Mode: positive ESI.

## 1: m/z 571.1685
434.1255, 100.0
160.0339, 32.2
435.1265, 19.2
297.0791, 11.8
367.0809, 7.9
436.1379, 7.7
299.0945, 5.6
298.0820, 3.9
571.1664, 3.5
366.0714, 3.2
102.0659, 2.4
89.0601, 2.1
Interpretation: Ranked ion formulas (unconfirmed): C29H28N2NaO9+ (score 0.10, explains 90%). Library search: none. tR 23.6 min.

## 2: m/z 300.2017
45.0336, 100.0 (C2H5O+)
89.0593, 84.7 (C4H9O2+)
73.0642, 15.3 (C4H9O+)
212.1465, 12.8
237.2024, 11.9
133.0846, 9.2
251.9595, 5.9
127.1106, 5.2 (C8H15O+)
218.1600, 4.9
122.9456, 4.8
241.0991, 4.5
254.1376, 4.2
162.0491, 4.1
163.1112, 3.8
213.1378, 3.7
45.0588, 3.4
167.1353, 3.4
132.9830, 3.1
290.8638, 2.7
Interpretation: [M+NH4]+ of C12H26O7, probably Hexaethylene glycol, OCCOCCOCCOCCOCCOCCO. tR 23.5 min.
Possible structures for C12H26O7 [M+NH4]+ (probability): Hexaethylene glycol, OCCOCCOCCOCCOCCOCCO (0.87); not listed (0.13)

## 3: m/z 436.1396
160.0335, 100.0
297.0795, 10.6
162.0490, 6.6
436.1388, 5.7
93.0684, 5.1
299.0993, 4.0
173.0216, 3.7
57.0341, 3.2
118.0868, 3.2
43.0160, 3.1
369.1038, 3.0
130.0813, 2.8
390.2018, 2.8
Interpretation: No confident formula. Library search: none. tR 23.5 min.

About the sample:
Species: Homo sapiens
Mass spectrometer: 6545 Q-TOF LC/MS
Dose: 10 uL injection
Dataset: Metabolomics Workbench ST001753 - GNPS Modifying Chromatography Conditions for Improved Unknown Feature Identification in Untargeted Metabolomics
